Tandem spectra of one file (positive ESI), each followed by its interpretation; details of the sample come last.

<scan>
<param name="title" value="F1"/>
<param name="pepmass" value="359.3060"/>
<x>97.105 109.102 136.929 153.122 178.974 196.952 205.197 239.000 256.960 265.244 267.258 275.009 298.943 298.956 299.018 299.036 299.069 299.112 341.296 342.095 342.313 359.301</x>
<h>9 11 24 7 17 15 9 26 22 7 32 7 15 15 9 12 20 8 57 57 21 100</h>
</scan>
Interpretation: Losses from the precursor: H2O to 341.296. Fragments with one fitting formula: 109.102 C8H13+. No confident formula. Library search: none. RT 172 s.

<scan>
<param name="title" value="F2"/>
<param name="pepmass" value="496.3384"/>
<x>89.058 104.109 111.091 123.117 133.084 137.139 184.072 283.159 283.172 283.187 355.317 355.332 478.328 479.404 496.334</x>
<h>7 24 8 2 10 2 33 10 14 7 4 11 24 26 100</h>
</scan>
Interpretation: Losses from the precursor: H2O to 478.328. Fragments with one fitting formula: 123.117 C9H15+. No confident formula. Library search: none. RT 182 s.

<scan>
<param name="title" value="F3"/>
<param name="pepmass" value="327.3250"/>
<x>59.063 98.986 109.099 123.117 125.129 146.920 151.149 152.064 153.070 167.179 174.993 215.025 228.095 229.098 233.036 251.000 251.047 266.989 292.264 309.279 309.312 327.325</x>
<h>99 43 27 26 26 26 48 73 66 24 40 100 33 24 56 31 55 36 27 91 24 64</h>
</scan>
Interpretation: Ion formula probably C21H43O2+. RT 130 s.

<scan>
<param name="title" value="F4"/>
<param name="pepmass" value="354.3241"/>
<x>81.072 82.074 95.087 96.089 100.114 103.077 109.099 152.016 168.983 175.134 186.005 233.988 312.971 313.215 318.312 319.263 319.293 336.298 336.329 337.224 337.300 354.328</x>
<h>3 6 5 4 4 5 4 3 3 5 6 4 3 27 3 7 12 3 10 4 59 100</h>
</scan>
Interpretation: Losses from the precursor: NH3 to 337.300. Fragments with one fitting formula: 95.087 C7H11+. No confident formula. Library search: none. RT 126 s.

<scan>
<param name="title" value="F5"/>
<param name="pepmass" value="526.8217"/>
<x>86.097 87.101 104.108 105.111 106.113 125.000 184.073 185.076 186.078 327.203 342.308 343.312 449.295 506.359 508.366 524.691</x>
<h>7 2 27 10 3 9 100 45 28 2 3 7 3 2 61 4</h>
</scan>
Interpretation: Fragments with one fitting formula: 104.108 C5H14NO+, 86.097 C5H12N+. Often a marker: 104.108 (choline); isomers are possible. No confident formula. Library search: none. RT 145 s.

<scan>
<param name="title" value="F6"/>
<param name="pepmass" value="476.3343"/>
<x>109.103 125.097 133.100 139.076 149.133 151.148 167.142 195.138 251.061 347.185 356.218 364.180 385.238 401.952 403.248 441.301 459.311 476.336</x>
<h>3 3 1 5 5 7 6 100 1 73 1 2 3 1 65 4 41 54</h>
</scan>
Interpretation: Losses from the precursor: NH3 to 459.311. Ion C28H46NO5+, likely [M+NH4]+ of C28H42O5; structure open. RT 147 s.

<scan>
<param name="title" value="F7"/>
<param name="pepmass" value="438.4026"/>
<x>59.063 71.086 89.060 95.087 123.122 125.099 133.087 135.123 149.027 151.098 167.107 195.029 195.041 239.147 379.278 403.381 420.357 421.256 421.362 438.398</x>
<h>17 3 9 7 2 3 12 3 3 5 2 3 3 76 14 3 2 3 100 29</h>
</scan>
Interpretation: Fragments with one fitting formula: 133.087 C6H13O3+, 95.087 C7H11+, 89.060 C4H9O2+. No confident formula. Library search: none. RT 173 s.

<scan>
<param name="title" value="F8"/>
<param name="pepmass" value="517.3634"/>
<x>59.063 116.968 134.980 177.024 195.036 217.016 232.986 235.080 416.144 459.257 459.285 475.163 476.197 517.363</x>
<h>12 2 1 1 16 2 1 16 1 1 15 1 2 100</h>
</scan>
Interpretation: Ion formula probably C30H49N2O5+. This ion alone may not settle the call. RT 150 s.

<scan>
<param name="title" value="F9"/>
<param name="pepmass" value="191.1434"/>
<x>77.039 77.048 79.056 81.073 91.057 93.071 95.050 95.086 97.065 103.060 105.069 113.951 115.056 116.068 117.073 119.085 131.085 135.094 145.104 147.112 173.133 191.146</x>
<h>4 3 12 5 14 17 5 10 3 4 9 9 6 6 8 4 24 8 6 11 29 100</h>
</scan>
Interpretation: Losses from the precursor: H2O to 173.133. Fragments with one fitting formula: 173.133 C13H17+, 131.085 C10H11+, 95.086 C7H11+. No confident formula. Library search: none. RT 185 s.

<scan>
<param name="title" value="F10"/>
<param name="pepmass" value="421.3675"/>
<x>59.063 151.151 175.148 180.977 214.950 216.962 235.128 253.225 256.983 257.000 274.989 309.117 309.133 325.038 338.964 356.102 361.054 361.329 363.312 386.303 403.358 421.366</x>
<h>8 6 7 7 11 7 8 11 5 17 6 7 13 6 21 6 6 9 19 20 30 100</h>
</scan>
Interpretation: Losses from the precursor: H2O to 403.358. Ion formula probably C27H49O3+. RT 181 s.

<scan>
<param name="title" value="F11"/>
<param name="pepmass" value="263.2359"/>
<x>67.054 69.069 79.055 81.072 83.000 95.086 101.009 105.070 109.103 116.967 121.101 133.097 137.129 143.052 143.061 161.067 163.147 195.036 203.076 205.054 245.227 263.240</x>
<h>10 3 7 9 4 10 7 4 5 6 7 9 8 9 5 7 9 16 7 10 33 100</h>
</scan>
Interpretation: Losses from the precursor: H2O to 245.227. Ion formula probably C18H31O+. This ion alone may not settle the call. RT 136 s.

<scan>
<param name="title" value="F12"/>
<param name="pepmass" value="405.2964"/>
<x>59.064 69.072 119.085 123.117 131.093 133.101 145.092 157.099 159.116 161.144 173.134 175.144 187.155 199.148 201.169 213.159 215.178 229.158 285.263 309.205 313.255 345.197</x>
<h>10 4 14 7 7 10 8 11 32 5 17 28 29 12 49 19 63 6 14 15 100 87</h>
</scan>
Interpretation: Ion formula probably C25H41O4+. This ion alone may not settle the call. RT 141 s.

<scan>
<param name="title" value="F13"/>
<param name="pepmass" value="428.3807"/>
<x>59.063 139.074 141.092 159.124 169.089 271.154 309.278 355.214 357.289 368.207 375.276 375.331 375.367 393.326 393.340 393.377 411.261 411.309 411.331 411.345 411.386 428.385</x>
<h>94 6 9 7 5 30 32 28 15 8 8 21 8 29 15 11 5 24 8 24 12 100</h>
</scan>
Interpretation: Fragments with one fitting formula: 159.124 C6H15N4O+, 141.092 C8H13O2+. No confident formula. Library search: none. RT 119 s.

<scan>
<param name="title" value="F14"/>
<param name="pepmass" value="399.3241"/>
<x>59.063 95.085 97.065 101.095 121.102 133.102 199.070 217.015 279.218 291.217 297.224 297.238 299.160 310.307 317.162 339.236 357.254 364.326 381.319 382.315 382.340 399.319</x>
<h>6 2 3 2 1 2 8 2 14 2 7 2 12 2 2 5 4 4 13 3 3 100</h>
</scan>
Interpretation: Fragments with one fitting formula: 133.102 C10H13+, 121.102 C9H13+. No confident formula. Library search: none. RT 139 s.

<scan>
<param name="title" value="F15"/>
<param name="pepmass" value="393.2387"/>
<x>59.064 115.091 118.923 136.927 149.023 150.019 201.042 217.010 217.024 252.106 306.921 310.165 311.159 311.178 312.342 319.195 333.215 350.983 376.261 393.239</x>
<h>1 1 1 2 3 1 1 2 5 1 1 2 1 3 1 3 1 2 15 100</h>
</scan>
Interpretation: Composition C21H38KO4+; not identified further. This ion alone may not settle the call. RT 137 s.

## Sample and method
Organism: Mus musculus
Sample metadata: material: Plasma; health: diabetic; genotype: db/db diabetic; method: positive ion mode
Project: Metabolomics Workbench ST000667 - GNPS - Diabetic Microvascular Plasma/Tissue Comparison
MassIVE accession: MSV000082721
